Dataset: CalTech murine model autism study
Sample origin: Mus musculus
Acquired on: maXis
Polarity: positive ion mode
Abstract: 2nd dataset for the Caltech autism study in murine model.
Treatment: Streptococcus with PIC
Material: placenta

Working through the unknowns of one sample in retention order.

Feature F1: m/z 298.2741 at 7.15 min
(250.2547,4) = C17H32N+ (loss of CH4O2)
(262.2543,5) = C18H32N+ (loss of 2 H2O)
(280.2644,100) = C18H34NO+ (loss of H2O)
(281.2696,17)
(298.2737,15) = precursor
Composition C18H36NO2+; not identified further. A better scan would help confirm this. (p = 0.96)

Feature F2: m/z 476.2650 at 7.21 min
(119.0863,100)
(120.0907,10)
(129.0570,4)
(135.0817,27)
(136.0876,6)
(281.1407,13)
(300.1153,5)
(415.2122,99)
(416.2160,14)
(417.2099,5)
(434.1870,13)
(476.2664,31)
Small ions: 135.0817 C9H11O+, 119.0863 C9H11+. No confident formula. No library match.

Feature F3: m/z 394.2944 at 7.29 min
(81.0693,2) = C6H9+
(85.0286,16) = C4H5O2+
(95.0882,1)
(97.0639,1)
(109.1007,2) = C8H13+
(121.1029,4)
(123.1176,1) = C9H15+
(135.0821,1)
(144.1005,2)
(149.0948,1)
(149.1406,1)
(157.0484,3)
(167.1063,1) = C10H15O2+
(184.0726,1)
(185.0828,1)
(187.1496,1) = C14H19+
(191.1819,2)
(199.1475,1)
(205.1535,1)
(213.1002,1)
(215.0108,1)
(215.1812,2) = C16H23+
(243.0470,1)
(251.1919,1)
(295.0022,1)
(299.0748,1)
(318.1257,1)
(318.8747,1)
(320.9701,1)
(339.0006,1)
(353.0771,1)
(371.6862,1)
(392.1468,1)
(392.2733,4)
(392.3254,2)
(394.2960,100) = precursor
Ion formula probably C23H40NO4+. A better scan would help confirm this. (p = 0.76)

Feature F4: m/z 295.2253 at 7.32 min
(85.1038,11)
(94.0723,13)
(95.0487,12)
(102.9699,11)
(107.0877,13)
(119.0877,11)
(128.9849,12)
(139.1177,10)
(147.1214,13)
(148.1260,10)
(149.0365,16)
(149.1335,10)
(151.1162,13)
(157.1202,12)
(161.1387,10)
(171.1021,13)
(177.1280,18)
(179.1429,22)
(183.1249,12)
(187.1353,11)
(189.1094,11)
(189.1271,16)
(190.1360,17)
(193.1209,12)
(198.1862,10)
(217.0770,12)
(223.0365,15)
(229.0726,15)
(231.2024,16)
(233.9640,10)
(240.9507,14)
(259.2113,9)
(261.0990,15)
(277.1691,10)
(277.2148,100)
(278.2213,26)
Ion formula probably C16H32NaO3+. Another ion of the same compound would help confirm this. Much of the strong signal is not assigned to this ion.

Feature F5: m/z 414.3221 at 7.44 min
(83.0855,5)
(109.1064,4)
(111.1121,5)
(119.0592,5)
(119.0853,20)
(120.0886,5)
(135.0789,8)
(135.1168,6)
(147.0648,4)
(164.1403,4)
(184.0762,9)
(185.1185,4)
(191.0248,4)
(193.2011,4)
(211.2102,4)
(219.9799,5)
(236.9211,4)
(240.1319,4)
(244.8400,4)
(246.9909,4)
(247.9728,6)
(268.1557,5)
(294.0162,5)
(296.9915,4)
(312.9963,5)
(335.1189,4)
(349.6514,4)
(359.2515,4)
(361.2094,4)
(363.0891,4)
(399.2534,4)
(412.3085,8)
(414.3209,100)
Small ions: 135.1168 C10H15+, 119.0853 C9H11+, 83.0855 C6H11+. No confident formula. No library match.

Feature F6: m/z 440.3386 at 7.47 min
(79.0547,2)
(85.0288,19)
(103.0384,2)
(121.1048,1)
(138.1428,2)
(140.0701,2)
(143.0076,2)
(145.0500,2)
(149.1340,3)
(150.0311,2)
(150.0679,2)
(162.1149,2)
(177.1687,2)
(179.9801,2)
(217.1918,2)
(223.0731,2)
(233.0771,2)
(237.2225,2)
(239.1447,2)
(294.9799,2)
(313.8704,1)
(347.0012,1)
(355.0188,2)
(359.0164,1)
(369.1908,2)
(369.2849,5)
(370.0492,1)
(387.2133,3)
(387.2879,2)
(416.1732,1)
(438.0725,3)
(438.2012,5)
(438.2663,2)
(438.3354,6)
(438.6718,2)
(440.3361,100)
Ion formula probably C25H46NO5+.

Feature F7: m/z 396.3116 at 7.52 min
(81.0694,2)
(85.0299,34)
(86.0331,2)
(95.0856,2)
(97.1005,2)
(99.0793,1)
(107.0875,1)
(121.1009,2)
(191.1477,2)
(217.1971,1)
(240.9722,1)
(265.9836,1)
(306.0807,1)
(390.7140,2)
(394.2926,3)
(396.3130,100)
Ion formula probably C23H42NO4+.

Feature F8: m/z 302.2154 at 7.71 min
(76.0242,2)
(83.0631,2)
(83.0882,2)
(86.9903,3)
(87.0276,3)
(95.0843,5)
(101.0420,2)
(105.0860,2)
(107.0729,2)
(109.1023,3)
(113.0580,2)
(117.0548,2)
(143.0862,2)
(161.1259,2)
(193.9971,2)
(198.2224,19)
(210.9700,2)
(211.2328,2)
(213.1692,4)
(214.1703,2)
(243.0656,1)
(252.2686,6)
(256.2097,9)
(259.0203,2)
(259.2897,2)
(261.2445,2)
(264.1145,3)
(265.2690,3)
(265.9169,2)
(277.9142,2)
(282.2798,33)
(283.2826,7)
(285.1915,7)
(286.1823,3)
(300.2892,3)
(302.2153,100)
Mass differences fit CH2O2 to 256.2097. Small ions: 109.1023 C8H13+. No confident formula. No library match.

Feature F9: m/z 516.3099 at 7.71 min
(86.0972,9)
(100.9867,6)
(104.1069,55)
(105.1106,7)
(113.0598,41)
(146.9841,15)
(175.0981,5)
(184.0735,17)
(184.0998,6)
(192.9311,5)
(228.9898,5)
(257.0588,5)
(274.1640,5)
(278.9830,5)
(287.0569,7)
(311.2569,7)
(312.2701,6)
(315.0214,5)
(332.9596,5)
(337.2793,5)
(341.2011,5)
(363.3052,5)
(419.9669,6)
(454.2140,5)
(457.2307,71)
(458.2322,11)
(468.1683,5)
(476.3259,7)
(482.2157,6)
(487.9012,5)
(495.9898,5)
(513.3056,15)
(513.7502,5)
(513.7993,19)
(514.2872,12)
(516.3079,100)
Ion formula probably C26H47NO7P+.

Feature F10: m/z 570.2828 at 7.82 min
(95.0849,4)
(133.1036,5)
(184.0764,14) = C12H10NO+
(185.0746,7)
(385.2747,100)
(386.2808,28)
(387.2763,6) = C21H39O6+
(398.2751,4)
(568.3380,12)
(570.2901,17) = precursor
Likely formula C28H44NO9P ([M+H]+, ion C28H45NO9P+). (p = 0.71)

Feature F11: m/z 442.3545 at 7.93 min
(85.0289,16) = C4H5O2+
(91.0517,1)
(103.0454,1)
(107.0869,1) = C8H11+
(109.1024,1) = C8H13+
(134.0934,1)
(135.1162,1)
(144.1043,2)
(145.0520,3) = C9H7NO+•
(147.1181,1) = C11H15+
(157.0519,2)
(184.0764,1)
(204.1267,1)
(207.1877,1)
(221.2310,1)
(239.2359,1)
(245.2262,1)
(283.1879,1)
(287.7891,1)
(423.3318,1)
(440.3437,1)
(442.3543,100) = precursor
Ion formula probably C25H48NO5+. (p = 0.54)

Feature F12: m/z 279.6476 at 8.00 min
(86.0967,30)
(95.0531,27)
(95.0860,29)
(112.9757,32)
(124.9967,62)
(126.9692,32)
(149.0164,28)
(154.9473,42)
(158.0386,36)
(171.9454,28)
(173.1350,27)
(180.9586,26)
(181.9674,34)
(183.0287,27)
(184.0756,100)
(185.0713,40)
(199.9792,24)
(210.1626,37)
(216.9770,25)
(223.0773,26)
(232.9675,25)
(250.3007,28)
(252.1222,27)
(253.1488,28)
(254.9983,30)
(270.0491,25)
No confident formula. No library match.

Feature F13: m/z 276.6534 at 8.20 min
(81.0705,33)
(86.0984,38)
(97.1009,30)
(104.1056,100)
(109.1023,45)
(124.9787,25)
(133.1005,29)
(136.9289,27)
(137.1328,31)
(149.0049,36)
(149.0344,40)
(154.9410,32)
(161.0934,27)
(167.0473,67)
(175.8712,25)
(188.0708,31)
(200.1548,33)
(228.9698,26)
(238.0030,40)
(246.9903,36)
No confident formula. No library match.

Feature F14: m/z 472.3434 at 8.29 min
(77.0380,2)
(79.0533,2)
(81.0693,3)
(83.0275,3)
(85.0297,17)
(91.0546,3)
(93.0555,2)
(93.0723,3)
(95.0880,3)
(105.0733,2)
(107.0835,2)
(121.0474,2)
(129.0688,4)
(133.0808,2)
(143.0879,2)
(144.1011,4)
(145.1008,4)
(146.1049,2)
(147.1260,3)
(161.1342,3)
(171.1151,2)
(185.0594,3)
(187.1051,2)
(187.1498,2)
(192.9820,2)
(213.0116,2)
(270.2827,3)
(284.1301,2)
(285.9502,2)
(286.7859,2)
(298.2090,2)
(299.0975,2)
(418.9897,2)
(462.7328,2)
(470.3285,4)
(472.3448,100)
Ion formula probably C29H46NO4+.

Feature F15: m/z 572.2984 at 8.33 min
(104.1076,28) = C5H14NO+
(106.0513,4)
(124.9999,10) = C2H6O4P+
(184.0737,90) = C5H15NO4P+
(185.0768,11)
(313.2540,6) = C22H33O+
(387.2891,22) = C25H39O3+
(552.3432,5)
(570.3555,100)
(572.2971,10) = precursor
Ion formula probably C28H47NO9P+. A better scan would help confirm this. (p = 0.90)

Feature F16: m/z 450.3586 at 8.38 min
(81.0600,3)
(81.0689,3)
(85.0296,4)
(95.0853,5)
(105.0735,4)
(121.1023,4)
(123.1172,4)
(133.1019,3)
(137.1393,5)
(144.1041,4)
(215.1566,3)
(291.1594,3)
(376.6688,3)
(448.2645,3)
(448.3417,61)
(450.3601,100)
Ion formula probably C27H48NO4+.
